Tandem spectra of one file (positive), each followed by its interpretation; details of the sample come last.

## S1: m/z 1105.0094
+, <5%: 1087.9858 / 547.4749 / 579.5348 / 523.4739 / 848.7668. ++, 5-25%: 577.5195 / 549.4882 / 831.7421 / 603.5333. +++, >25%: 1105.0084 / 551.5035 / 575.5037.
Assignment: The ion is C69H134NO8+. Some main peaks are unassigned, so the spectrum may be mixed. Retention 11.2 min.

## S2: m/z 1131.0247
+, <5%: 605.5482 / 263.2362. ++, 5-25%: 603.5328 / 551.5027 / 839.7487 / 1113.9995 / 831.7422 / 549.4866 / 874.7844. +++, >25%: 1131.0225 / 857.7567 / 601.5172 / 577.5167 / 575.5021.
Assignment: C71H136NO8+; most likely C71H132O8 as [M+NH4]+. No structure assigned. Some main peaks are unassigned, so the spectrum may be mixed. Retention 11.2 min.

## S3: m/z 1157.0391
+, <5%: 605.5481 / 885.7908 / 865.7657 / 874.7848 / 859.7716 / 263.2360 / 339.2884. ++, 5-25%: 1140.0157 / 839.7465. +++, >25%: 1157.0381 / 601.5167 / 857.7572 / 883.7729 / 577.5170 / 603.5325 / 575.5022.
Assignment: C73H138NO8+; most likely C73H134O8 as [M+NH4]+. No structure assigned. Retention 11.2 min.

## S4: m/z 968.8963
+, <5%: 695.6317 / 687.6245 / 697.6487 / 663.6337 / 600.5049 / 627.5382 / 575.5162 / 88.1128 / 659.6046 / 629.5489 / 654.5732. ++, 5-25%: 669.6136 / 599.5044 / 673.6443 / 619.5975 / 601.5181 / 603.5355 / 661.6146. +++, >25%: 968.8874 / 671.6337 / 951.8707.
Assignment: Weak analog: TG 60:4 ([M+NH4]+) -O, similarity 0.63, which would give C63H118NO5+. Precursor loses NH3 to 951.8707. Retention 11.2 min.

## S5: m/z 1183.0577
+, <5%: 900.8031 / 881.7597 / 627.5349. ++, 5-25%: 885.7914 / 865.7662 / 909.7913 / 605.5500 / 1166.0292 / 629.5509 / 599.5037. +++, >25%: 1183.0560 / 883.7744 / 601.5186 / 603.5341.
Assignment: C75H140NO8+; most likely C75H136O8 as [M+NH4]+. No structure assigned. Retention 11.3 min.

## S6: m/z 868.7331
+, <5%: 575.4922 / 538.5166 [C34H68NO3+] / 523.4781 / 565.5547 [C37H73O3+] / 851.7932 / 521.4616 / 539.5097 / 547.4608 / 611.5820 / 552.5289 / 586.5718 / 547.4858 [C37H64NaO+] / 539.5401 [C35H71O3+] / 565.5233 [C36H69O4+] / 608.5596 / 265.2730 / 571.5139. ++, 5-25%: 566.5581 / 567.5588 / 573.4882 / 593.5814 / 571.4745 [C37H63O4+] / 851.8333 / 597.4888 [C37H66NaO4+] / 581.5387 / 851.7167 / 580.5433 / 622.6132 [C40H80NO3+] / 623.6290 / 612.6008 / 263.2550 / 262.2512 / 264.2648 [C16H35NNa+]. +++, >25%: 868.7339 [C53H99NNaO6+ (precursor)] / 594.5883 / 595.5926.
Assignment: The ion is C53H99NNaO6+. This ion alone may not settle the call. Retention 11.3 min.

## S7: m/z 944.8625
+, <5%: 88.1131 / 576.5033. ++, 5-25%: 927.8730 / 647.6313 [C43H83O3+] / 603.5290 / 575.5015 [C37H67O4+] / 577.5162 [C37H69O4+] / 602.5167 [C38H68NO4+]. +++, >25%: 645.6161 [C43H81O3+] / 673.6478 [C45H85O3+] / 671.6327 [C45H83O3+].
Assignment: Best ion formula, uncertain: C60H114NO6+. Retention 11.3 min.

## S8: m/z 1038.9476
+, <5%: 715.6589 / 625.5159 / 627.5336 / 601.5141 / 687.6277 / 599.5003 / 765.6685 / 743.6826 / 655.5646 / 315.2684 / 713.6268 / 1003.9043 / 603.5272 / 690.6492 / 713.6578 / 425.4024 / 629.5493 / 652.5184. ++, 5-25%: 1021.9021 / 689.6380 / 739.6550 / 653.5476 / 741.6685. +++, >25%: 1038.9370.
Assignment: The ion is C67H124NO6+. Retention 11.3 min.

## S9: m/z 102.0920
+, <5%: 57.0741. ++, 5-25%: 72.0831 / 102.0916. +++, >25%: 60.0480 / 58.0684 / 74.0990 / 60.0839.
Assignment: Best ion formula, uncertain: C5H12NO+. Retention 11.4 min.

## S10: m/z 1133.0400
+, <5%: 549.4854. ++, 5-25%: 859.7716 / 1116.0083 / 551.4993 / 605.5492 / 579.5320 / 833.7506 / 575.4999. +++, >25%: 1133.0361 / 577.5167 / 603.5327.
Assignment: The ion is C71H138NO8+. Some main peaks are unassigned, so the spectrum may be mixed. Retention 11.4 min.

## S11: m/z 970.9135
+, <5%: 88.1138 / 603.5291. ++, 5-25%: 601.5186 [C39H69O4+] / 697.6492 [C47H85O3+] / 699.6630 [C47H87O3+]. +++, >25%: 970.9089 [C63H120NO5+ (precursor)] / 673.6473 [C45H85O3+] / 671.6330 [C45H83O3+] / 953.8900 [C63H117O5+ loss of NH3].
Assignment: Best ion formula, uncertain: C63H120NO5+. This ion alone may not settle the call. Retention 11.4 min.

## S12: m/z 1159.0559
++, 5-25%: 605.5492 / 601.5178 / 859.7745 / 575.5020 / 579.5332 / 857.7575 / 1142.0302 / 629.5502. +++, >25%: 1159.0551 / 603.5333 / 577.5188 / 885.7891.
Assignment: The ion is C73H138NO8+. The selected precursor is its M+2 isotope peak. Retention 11.4 min.

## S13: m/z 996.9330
+, <5%: 701.6800 [C47H89O3+] / 671.6373 [C45H83O3+] / 88.1136 / 713.6298 / 599.5085. ++, 5-25%: 673.6458 [C45H85O3+] / 627.5295 / 723.6568 / 629.5344 / 601.5194 [C39H69O4+] / 725.6734 / 647.6253. +++, >25%: 699.6570 [C46H85NO3+•] / 697.6470 [C47H85O3+] / 979.8986 [C65H119O5+ loss of NH3].
Assignment: Best ion formula, uncertain: C65H122NO5+. Retention 11.5 min.

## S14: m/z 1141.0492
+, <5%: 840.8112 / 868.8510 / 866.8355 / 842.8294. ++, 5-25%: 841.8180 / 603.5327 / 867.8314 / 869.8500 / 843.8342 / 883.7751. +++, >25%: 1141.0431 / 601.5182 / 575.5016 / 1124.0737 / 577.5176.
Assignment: Best ion formula, uncertain: C73H138NO7+. This ion alone may not settle the call. Some main peaks are unassigned, so the spectrum may be mixed. Retention 11.5 min.

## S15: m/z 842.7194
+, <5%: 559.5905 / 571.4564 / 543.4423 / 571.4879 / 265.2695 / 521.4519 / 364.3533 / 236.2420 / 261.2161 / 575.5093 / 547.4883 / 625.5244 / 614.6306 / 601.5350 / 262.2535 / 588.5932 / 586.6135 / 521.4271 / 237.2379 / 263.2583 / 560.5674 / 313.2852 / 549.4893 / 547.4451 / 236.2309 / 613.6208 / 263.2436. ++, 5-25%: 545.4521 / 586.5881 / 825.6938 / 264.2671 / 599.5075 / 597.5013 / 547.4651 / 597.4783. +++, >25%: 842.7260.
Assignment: The ion is C53H96NO6+. A better scan would help confirm this. Retention 11.5 min.

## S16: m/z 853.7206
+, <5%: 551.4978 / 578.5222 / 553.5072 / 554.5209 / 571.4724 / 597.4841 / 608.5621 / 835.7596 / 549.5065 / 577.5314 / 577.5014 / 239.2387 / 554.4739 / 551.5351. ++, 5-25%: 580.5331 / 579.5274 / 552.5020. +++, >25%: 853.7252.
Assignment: Best ion formula, uncertain: C53H98NaO6+. This ion alone may not settle the call. Retention 11.5 min.

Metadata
Organism: Homo sapiens
Run details: material: white adipose tissue; method: positive ion mode; treatment: vehicle control (untreated)
Title: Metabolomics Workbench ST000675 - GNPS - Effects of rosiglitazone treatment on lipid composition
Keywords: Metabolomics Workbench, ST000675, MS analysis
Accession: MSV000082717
